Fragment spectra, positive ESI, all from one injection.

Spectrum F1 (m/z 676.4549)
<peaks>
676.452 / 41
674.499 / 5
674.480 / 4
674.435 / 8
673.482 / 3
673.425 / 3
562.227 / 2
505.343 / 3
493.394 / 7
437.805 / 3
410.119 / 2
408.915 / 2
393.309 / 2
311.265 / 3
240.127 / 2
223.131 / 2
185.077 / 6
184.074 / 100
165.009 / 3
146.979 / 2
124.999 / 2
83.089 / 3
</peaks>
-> C35H67NO9P+; most likely C35H66NO9P as [M+H]+. No structure assigned. Likely class: Glycerophospholipids. Estimated probability 0.80. Retention 9.9 min.

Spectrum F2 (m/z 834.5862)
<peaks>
834.587 / 47 (precursor)
832.582 / 23
831.560 / 4
830.552 / 4
816.569 / 2
676.454 / 3
185.078 / 6
184.074 / 100 (C5H15NO4P+)
125.000 / 3
</peaks>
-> Probably PC 36:2;O3, C44H84NO11P, as [M+H]+. Estimated probability 0.74. Retention 9.9 min.

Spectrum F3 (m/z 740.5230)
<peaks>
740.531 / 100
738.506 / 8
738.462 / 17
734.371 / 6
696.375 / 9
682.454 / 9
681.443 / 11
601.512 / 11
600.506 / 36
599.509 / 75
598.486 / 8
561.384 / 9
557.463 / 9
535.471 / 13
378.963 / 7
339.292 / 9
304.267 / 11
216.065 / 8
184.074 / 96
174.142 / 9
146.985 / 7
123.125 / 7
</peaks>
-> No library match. Formula: undetermined. Retention 10.0 min.

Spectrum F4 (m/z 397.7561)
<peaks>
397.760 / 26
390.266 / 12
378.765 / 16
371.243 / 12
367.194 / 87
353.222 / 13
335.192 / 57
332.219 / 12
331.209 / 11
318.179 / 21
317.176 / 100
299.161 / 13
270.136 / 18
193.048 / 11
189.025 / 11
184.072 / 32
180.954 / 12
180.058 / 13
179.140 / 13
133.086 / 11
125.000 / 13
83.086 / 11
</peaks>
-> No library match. Formula: undetermined. Retention 10.2 min.

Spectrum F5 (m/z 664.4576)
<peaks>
664.454 / 33 (precursor)
662.452 / 3
662.410 / 3
644.438 / 4
631.489 / 5
523.467 / 5 (C33H63O4+)
519.114 / 3
512.308 / 4
504.360 / 3
503.395 / 3
482.396 / 5
481.399 / 5 (C26H58O5P+)
423.436 / 3
313.248 / 3
264.286 / 4
250.096 / 4
240.243 / 3
229.225 / 3
228.155 / 3
185.080 / 4
184.074 / 100 (C12H10NO+)
86.098 / 5
</peaks>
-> C34H67NO9P+; most likely C34H66NO9P as [M+H]+. No structure assigned. Likely class: Glycerophospholipids. This scan alone may not settle the call. Estimated probability 0.78. Retention 10.3 min.

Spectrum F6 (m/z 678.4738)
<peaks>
678.469 / 46 (precursor)
676.502 / 2
676.419 / 3
651.399 / 2
534.419 / 4
495.406 / 2
209.013 / 2
185.081 / 6 (C9H13O4+)
184.074 / 100
</peaks>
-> C35H69NO9P+; most likely C35H68NO9P as [M+H]+. No structure assigned. Likely class: Glycerophospholipids. Estimated probability 0.76. Retention 10.6 min.

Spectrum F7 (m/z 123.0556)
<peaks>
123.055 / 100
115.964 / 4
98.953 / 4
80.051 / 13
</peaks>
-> Ion formula probably C6H7N2O+. This scan alone may not settle the call. Retention 10.7 min.

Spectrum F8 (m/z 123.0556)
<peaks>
123.055 / 100 (precursor)
105.011 / 2
97.023 / 4
78.034 / 6 (C5H4N+ (loss of CH3NO))
</peaks>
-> Tentatively Picolinamide, NC(=O)c1ccccn1 (C6H6N2O, [M+H]+). Estimated probability 0.60. Retention 11.4 min.
Ranked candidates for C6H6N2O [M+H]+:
Picolinamide, NC(=O)c1ccccn1 60%
something else 40%

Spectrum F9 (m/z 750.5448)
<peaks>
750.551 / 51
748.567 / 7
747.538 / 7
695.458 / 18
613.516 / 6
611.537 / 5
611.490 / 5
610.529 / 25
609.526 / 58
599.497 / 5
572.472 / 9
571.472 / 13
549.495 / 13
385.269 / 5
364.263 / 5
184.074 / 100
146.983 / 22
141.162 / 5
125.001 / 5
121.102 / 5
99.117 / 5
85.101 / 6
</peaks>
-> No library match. Formula: undetermined. Losses from the precursor: C2H8NO4P to 609.526. Retention 11.9 min.

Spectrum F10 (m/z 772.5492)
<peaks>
772.550 / 37 (precursor)
769.547 / 3
768.544 / 3
758.570 / 6
627.525 / 2
385.273 / 2
185.078 / 5
184.073 / 100 (C5H15NO4P+)
</peaks>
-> Probably PC 34:3;O, C42H78NO9P, as [M+H]+. Estimated probability 0.83. Retention 12.0 min.

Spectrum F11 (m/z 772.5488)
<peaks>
772.546 / 29 (precursor)
770.570 / 4
769.551 / 2
759.581 / 3
758.566 / 7
635.536 / 2
628.533 / 3
627.528 / 3
185.077 / 7
184.074 / 100 (C5H15NO4P+)
125.001 / 4
</peaks>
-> Probably PC 34:3;O, C42H78NO9P, as [M+H]+. Estimated probability 0.82. Retention 12.0 min.

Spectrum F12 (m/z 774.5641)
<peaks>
774.567 / 38 (precursor)
772.527 / 21
729.485 / 6
721.478 / 4
635.542 / 2
597.486 / 6
575.507 / 3
390.282 / 2
387.290 / 5 (C25H39O3+)
185.079 / 4
184.074 / 100
164.010 / 3
146.982 / 7
125.001 / 4
</peaks>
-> A weak lead: PC 34:2;O, C42H80NO9P, [M+H]+. Estimated probability 0.51. Retention 12.3 min.

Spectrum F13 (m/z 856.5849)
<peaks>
856.585 / 82 (precursor)
854.570 / 12
854.392 / 2
853.607 / 6
852.609 / 3
799.500 / 2
798.517 / 10
797.513 / 15
797.451 / 2
758.560 / 3
674.523 / 9
673.518 / 28
651.534 / 7
599.496 / 2
478.336 / 3
305.980 / 4
185.077 / 3
184.075 / 100 (C12H10NO+)
146.983 / 13 (C4H4O4P+)
125.001 / 4
117.098 / 2
</peaks>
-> Ion formula probably C48H84NNaO8P+. This scan alone may not settle the call. Estimated probability 0.73. Retention 12.5 min.

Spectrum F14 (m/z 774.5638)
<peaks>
774.564 / 39 (precursor)
772.530 / 7
771.596 / 4
770.560 / 4
732.507 / 2
731.500 / 4
721.486 / 3
637.550 / 4
631.513 / 2
629.540 / 5
628.530 / 2
602.526 / 2
601.518 / 2
597.487 / 4
413.306 / 5
387.293 / 3
361.274 / 3
185.077 / 4
184.074 / 100
164.010 / 2
146.981 / 5
125.000 / 5 (C2H6O4P+)
</peaks>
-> Probably PC 34:2;O, C42H80NO9P, as [M+H]+. Estimated probability 0.75. Retention 12.6 min.

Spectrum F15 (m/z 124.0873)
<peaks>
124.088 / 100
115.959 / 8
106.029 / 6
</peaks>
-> Ion formula probably C6H10N3+. Possibly formed in the source. Retention 12.8 min.

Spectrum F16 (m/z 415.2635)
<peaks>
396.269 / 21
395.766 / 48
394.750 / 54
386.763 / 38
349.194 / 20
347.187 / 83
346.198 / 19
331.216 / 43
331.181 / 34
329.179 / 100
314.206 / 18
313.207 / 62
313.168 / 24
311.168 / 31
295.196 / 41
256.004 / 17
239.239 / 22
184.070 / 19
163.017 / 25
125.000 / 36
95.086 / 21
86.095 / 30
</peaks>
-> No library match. Formula: undetermined. Retention 13.4 min.

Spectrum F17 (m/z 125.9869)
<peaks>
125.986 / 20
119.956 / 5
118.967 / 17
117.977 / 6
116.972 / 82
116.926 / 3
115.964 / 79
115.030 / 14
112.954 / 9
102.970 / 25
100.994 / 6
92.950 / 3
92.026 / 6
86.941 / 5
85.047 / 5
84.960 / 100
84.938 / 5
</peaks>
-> Reads as inorganic or metal-containing ion. Estimated probability 0.80. Retention 13.4 min.

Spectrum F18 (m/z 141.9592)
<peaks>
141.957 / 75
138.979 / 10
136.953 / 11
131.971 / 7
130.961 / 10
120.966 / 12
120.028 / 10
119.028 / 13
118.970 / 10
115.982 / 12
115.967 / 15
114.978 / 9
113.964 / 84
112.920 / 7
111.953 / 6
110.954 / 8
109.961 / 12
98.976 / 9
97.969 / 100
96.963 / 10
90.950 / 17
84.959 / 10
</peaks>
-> Reads as inorganic or metal-containing ion. Estimated probability 0.80. Retention 13.4 min.

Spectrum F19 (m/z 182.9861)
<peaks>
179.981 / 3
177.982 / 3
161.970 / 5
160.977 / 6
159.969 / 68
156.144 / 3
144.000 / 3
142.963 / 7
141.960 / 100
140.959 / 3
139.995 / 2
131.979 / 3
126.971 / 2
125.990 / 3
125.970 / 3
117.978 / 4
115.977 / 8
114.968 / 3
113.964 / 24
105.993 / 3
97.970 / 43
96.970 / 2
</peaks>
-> Reads as inorganic or metal-containing ion. Estimated probability 0.80. Retention 13.4 min.

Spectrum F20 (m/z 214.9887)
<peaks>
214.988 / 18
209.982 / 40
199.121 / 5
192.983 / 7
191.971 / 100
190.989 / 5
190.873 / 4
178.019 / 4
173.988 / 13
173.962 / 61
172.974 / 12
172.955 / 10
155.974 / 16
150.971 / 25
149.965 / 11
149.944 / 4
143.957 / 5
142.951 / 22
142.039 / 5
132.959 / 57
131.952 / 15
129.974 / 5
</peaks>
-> Reads as inorganic or metal-containing ion. Estimated probability 0.80. Retention 13.4 min.

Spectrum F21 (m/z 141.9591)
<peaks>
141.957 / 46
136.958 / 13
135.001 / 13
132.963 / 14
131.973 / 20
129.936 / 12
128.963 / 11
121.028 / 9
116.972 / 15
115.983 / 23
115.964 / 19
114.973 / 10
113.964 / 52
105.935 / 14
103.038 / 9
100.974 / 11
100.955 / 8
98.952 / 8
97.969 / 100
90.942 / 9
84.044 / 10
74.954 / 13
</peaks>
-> Ion formula probably C4NO3S+. Retention 13.4 min.

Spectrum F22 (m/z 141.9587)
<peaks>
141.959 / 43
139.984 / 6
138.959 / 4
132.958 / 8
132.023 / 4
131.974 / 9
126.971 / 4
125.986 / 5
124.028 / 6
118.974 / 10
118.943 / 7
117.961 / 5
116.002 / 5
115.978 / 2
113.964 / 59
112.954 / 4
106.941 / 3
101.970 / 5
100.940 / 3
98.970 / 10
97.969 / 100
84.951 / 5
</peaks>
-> Reads as inorganic or metal-containing ion. Estimated probability 0.80. Retention 13.5 min.

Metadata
Organism or sample type: Mus musculus
Mass spectrometer: Bruker impact HD (Q-TOF)
Study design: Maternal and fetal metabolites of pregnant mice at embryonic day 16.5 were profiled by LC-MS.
Time: embryonic day 16.5
Project: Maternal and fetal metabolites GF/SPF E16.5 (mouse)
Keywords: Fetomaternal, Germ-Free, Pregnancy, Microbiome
